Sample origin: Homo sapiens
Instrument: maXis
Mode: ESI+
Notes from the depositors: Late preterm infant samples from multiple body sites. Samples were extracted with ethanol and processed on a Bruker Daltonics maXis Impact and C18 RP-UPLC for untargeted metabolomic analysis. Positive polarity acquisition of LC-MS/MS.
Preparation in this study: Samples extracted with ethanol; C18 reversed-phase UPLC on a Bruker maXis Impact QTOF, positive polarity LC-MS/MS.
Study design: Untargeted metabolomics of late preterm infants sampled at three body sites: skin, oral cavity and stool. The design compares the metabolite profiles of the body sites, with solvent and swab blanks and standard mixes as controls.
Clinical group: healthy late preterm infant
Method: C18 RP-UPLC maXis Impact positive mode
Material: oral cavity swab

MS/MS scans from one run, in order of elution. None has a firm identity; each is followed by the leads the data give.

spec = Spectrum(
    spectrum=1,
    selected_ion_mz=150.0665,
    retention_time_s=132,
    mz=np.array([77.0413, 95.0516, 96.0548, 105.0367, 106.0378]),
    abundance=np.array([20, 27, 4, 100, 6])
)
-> Ion C7H8N3O+, likely [M+H]+ of C7H7N3O; structure open. Some main peaks are unassigned, so the spectrum may be mixed.

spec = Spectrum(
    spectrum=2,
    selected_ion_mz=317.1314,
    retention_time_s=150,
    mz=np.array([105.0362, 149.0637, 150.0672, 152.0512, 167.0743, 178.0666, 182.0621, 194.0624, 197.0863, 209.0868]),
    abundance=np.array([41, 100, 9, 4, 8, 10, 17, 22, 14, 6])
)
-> Ion formula probably C18H19O5+. What was isolated is the M+2 isotope of that ion.

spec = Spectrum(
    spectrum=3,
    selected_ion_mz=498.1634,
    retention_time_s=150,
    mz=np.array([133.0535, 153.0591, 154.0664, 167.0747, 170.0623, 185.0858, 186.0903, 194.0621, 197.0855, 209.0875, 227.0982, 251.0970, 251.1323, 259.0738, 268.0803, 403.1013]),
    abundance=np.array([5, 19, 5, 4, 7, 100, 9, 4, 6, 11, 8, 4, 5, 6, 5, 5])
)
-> Formula candidates: C22H28NO12+ 0.23.

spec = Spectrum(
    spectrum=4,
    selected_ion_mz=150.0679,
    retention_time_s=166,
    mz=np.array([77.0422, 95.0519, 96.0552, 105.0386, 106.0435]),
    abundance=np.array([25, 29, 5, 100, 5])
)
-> Ion formula probably C7H8N3O+. This scan alone may not settle the call. Some main peaks are unassigned, so the spectrum may be mixed.

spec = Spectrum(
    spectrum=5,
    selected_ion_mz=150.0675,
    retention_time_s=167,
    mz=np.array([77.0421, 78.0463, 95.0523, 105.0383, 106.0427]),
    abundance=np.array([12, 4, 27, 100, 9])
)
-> Ion C7H8N3O+, likely [M+H]+ of C7H7N3O; structure open. Some main peaks are unassigned, so the spectrum may be mixed.

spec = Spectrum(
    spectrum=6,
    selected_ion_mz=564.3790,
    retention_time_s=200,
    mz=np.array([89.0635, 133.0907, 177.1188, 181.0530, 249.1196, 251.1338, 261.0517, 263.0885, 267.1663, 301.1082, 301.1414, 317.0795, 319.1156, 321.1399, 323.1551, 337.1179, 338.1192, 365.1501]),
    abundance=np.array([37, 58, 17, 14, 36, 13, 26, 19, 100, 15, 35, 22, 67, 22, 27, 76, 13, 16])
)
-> Ion formula probably C28H54NO10+. This spectrum alone may not be enough to confirm it.
Fragment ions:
  301.1082: C17H17O5+
  301.1414: C18H21O4+

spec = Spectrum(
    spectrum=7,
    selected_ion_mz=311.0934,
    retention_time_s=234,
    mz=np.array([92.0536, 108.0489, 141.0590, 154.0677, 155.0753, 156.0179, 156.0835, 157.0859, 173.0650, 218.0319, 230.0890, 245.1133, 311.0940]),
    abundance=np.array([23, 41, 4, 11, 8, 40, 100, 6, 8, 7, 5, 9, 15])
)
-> Unknown.

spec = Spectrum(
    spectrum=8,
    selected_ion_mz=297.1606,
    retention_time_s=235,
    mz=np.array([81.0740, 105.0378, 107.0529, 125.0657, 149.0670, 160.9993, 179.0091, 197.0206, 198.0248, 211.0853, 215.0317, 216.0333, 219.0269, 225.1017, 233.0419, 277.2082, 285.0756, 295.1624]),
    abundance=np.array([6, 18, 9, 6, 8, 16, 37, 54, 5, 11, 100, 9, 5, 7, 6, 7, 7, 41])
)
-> Ion formula probably C18H21N2O2+. This scan alone may not settle the call. Some main peaks are unassigned, so the spectrum may be mixed.

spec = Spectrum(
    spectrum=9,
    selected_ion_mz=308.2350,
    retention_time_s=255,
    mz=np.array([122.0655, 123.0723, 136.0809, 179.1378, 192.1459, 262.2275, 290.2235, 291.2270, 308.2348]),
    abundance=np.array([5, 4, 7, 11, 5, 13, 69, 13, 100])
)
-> Formula candidates: C17H30N3O2+ 0.25. Losses from the precursor: H2O to 290.2235, CH2O2 to 262.2275.

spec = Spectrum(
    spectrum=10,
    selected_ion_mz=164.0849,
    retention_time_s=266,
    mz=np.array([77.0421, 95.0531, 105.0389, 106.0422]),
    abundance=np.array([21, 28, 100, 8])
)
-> Formula candidates: C5H14N3OS+ 0.45.

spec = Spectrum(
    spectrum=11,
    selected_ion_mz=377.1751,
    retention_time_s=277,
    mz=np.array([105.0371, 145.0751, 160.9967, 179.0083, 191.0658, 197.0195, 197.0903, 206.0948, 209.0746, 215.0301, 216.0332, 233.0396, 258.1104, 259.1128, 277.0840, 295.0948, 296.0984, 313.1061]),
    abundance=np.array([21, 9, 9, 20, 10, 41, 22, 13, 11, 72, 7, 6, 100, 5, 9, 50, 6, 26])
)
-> Formula candidates: C16H29N2O6S+ 0.12.

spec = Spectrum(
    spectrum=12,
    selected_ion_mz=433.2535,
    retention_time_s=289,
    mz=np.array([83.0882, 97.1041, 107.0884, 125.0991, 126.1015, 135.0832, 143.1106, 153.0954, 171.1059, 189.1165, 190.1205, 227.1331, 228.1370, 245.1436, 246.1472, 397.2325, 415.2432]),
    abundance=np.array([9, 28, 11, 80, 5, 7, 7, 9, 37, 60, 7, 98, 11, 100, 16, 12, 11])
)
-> Losses from the precursor: H2O to 415.2432, 2 H2O to 397.2325.

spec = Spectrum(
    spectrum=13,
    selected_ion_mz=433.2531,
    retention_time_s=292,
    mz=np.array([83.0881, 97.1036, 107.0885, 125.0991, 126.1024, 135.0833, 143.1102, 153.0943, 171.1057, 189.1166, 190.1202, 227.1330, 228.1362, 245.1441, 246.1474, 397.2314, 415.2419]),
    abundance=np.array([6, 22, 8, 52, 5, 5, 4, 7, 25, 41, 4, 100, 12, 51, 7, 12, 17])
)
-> Losses from the precursor: H2O to 415.2419, 2 H2O to 397.2314.

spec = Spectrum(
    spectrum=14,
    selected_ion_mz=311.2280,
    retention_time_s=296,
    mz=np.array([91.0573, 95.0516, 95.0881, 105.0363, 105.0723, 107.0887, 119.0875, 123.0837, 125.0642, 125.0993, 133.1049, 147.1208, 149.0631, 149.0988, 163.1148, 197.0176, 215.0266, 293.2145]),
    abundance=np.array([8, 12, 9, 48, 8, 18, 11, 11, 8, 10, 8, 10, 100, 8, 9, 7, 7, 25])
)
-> Not annotated.

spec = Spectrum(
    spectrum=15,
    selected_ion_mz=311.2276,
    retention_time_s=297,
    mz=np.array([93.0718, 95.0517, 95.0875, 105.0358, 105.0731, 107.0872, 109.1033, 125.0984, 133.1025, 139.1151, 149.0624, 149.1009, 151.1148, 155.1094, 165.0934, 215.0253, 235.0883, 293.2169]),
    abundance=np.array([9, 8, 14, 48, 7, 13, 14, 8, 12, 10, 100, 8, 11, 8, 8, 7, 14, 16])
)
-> Losses from the precursor: H2O to 293.2169. By mass alone: 109.1033 C8H13+, 107.0872 C8H11+, 95.0875 C7H11+, 93.0718 C7H9+.

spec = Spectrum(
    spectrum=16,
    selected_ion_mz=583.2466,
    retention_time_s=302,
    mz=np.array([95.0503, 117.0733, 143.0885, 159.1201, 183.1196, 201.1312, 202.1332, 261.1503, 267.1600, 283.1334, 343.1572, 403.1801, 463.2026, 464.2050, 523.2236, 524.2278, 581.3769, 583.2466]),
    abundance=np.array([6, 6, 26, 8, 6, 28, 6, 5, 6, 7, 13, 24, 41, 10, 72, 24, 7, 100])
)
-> Ion formula probably C28H39O13+. This scan alone may not settle the call.
Fragment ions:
  95.0503: C6H7O+
  261.1503: C16H21O3+
  267.1600: C15H23O4+
  283.1334: C18H19O3+
  463.2026: C24H31O9+
  523.2236: C26H35O11+ (C2H4O2 lost)
  583.2466: C28H39O13+ (precursor)

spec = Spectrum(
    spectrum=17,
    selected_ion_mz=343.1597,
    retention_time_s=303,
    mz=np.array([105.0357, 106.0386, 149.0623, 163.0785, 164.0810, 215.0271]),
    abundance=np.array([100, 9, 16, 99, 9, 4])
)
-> Ion formula probably C20H24ClN2O+. This scan alone may not settle the call.
Fragment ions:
  215.0271: C13H8ClO+

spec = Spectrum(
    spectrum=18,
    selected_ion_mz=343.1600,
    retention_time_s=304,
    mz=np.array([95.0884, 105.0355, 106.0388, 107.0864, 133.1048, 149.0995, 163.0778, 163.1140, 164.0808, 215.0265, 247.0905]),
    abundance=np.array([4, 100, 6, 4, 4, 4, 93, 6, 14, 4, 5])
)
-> Ion formula probably C20H24ClN2O+. This scan alone may not settle the call.
Fragment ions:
  105.0355: C7H5O+
  107.0864: C8H11+
  163.1140: C11H15O+
  215.0265: C13H8ClO+
  247.0905: C15H16ClO+ (C5H8N2 lost)

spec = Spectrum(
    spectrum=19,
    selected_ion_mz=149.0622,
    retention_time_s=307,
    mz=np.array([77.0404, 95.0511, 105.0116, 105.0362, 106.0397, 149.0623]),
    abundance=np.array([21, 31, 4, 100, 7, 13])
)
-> Formula candidates: C6H13O2S+ 0.41. By mass alone: 95.0511 C6H7O+.

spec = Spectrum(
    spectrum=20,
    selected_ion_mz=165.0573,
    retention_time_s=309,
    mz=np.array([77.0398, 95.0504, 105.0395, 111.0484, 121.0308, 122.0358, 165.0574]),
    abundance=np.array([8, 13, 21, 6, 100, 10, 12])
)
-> Formula candidates: C6H13O3S+ 0.11.

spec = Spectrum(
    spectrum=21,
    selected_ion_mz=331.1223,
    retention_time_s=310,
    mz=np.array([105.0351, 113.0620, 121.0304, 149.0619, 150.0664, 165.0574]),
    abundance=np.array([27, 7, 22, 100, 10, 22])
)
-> Ion formula C18H19O6+; adduct and structure open. This scan alone may not settle the call. Some main peaks are unassigned, so the spectrum may be mixed.

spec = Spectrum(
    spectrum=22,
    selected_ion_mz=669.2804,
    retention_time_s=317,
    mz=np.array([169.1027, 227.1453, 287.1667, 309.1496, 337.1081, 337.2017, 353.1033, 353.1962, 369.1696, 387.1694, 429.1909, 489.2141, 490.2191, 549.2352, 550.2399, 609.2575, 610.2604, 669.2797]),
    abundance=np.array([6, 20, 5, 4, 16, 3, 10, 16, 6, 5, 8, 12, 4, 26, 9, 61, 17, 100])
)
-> Ion formula probably C30H46NaO15+.
Fragment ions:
  169.1027: C13H13+
  227.1453: C16H19O+
  287.1667: C18H23O3+
  369.1696: C20H26NaO5+
  387.1694: C18H27O9+
  429.1909: C22H30NaO7+
  489.2141: C24H34NaO9+

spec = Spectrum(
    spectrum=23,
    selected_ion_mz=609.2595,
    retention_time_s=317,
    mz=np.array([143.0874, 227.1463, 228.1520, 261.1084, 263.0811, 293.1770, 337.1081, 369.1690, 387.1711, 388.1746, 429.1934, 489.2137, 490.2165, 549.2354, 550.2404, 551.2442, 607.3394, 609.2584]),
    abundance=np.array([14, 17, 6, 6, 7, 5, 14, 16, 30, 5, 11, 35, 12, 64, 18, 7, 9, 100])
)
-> Ion C28H42NaO13+, likely [M+Na]+ of C28H42O13; structure open. This scan alone may not settle the call.
Fragment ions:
  143.0874: C11H11+
  261.1084: C13H18NaO4+
  293.1770: C17H25O4+
  337.1081: C11H22NaO10+
  369.1690: C20H26NaO5+
  609.2584: C28H42NaO13+ (precursor)

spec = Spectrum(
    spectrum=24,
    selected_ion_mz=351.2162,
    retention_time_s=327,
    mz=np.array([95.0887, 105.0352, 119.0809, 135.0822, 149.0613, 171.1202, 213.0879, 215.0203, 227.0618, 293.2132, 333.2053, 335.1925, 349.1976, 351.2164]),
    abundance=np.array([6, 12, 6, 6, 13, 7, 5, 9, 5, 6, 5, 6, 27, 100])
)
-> Ion formula C20H31O5+; adduct and structure open. This scan alone may not settle the call.

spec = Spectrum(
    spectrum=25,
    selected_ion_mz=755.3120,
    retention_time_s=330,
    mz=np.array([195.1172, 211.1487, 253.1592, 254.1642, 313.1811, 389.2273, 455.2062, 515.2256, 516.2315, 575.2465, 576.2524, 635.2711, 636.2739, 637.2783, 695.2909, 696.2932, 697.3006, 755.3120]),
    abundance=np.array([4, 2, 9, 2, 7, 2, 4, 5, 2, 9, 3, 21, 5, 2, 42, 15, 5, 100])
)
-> Ion formula probably C34H52NaO17+.
Fragment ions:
  195.1172: C15H15+
  211.1487: C16H19+
  515.2256: C26H36NaO9+
  575.2465: C28H40NaO11+
  695.2909: C32H48NaO15+ (C2H4O2 lost)
  755.3120: C34H52NaO17+ (precursor)
